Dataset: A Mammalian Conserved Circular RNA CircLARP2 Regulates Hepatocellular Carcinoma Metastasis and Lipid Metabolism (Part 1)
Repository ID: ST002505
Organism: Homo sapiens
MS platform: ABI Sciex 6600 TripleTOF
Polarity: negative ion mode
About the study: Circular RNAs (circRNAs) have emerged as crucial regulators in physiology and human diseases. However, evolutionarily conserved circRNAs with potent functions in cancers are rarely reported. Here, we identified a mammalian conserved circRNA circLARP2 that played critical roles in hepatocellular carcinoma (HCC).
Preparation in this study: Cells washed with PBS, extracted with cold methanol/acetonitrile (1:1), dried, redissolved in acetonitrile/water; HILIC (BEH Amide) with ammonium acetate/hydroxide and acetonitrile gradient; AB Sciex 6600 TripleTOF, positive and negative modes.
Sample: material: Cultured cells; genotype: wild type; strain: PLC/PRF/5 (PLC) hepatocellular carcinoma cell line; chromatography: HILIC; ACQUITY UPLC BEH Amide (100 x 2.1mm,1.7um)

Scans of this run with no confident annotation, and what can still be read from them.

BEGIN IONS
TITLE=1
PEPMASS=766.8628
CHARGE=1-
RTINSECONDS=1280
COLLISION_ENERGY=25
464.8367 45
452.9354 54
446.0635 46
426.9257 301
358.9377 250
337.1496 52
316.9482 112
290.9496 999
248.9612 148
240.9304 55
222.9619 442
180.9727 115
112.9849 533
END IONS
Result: Reads as salt cluster ion (C10H12N2O24Na8K-). (p = 0.67)

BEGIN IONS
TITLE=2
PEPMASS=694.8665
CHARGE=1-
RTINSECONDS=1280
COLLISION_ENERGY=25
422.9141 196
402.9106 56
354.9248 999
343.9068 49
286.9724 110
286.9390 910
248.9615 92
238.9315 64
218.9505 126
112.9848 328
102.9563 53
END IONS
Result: Likely inorganic or metal-containing ion. (p = 0.80)

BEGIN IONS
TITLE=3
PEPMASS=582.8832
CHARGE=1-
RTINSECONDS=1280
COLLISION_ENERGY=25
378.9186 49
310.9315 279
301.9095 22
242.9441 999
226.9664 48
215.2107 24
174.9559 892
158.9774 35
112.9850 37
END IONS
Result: Likely inorganic or metal-containing ion. (p = 0.80)

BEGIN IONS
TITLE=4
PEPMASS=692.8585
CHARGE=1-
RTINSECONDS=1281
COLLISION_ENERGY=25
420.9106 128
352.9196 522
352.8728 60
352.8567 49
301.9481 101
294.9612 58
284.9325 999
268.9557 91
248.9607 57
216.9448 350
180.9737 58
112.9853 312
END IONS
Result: Likely inorganic or metal-containing ion. (p = 0.80)

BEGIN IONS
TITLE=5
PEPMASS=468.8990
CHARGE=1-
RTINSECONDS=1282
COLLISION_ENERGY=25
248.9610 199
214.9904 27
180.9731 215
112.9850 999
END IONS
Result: Reads as salt cluster ion (C7H3O10F6Na3K-). (p = 0.67)

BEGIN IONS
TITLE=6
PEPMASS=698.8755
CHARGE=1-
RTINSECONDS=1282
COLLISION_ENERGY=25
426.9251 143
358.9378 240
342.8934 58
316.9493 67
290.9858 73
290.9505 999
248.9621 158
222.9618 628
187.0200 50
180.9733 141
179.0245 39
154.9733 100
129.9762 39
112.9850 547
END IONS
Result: Likely inorganic or metal-containing ion. (p = 0.80)

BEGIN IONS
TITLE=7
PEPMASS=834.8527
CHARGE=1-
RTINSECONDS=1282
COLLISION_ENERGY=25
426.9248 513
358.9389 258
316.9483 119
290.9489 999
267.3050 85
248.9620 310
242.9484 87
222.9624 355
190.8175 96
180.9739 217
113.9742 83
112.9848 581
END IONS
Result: Reads as salt cluster ion (C11H13N2O26Na9K-). (p = 0.65)

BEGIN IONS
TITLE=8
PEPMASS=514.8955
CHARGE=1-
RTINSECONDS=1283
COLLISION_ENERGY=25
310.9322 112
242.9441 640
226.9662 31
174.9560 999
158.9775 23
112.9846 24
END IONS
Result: Likely inorganic or metal-containing ion. This scan alone may not settle the call. (p = 0.78)

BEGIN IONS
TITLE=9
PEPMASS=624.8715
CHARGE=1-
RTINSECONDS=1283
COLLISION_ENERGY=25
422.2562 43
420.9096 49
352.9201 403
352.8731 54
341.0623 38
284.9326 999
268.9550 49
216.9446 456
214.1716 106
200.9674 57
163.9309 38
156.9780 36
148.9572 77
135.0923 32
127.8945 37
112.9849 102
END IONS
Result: Likely inorganic or metal-containing ion. (p = 0.80)

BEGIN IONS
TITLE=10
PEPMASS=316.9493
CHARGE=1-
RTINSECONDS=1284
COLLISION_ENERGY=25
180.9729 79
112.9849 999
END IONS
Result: Reads as salt cluster ion (C5HO6F6Na2-). (p = 0.95)

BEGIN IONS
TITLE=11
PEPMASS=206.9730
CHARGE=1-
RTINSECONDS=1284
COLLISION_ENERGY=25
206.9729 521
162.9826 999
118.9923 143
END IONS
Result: Likely inorganic or metal-containing ion. (p = 0.80)

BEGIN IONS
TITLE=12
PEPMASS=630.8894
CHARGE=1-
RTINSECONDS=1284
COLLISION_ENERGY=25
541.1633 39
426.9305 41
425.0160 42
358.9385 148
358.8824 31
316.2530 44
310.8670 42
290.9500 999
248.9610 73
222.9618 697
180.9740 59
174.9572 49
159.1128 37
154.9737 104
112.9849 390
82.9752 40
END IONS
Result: Likely inorganic or metal-containing ion. (p = 0.80)

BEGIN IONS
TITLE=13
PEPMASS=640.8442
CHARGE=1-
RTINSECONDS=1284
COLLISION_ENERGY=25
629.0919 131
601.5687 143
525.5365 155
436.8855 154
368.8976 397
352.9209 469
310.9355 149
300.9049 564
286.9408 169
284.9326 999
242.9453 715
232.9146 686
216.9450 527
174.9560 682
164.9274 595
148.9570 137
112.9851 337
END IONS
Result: Likely inorganic or metal-containing ion. (p = 0.80)

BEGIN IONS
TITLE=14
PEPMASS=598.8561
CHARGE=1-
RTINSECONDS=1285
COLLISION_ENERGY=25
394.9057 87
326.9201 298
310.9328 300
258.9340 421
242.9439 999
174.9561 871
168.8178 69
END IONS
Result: Likely inorganic or metal-containing ion. (p = 0.80)

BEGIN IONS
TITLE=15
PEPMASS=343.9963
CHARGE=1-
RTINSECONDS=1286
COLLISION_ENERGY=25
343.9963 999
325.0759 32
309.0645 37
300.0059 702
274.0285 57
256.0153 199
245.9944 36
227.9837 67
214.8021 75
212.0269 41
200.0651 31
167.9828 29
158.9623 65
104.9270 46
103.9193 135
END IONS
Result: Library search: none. Ranked ion formulas (unconfirmed): C8H12NO10P2- 0.15. Losses from the precursor: CO2 to 300.0059.

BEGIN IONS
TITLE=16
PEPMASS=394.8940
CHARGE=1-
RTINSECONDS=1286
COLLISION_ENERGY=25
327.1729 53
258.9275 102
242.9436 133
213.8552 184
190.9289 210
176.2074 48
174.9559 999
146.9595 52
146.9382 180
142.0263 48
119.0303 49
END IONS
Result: Likely inorganic or metal-containing ion. (p = 0.80)

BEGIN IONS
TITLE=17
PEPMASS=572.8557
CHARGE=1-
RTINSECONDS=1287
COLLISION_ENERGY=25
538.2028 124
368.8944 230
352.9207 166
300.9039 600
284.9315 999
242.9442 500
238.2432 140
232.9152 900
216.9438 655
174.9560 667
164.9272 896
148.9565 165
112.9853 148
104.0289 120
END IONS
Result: Likely inorganic or metal-containing ion. (p = 0.80)

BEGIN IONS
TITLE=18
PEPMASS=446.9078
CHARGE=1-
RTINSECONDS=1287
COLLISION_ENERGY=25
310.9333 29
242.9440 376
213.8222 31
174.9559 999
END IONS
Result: Likely inorganic or metal-containing ion. (p = 0.80)

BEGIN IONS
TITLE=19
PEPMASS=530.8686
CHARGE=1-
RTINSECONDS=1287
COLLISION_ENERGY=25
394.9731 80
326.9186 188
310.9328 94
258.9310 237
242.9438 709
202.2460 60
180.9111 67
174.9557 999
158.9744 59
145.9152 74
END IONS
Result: Likely inorganic or metal-containing ion. (p = 0.80)
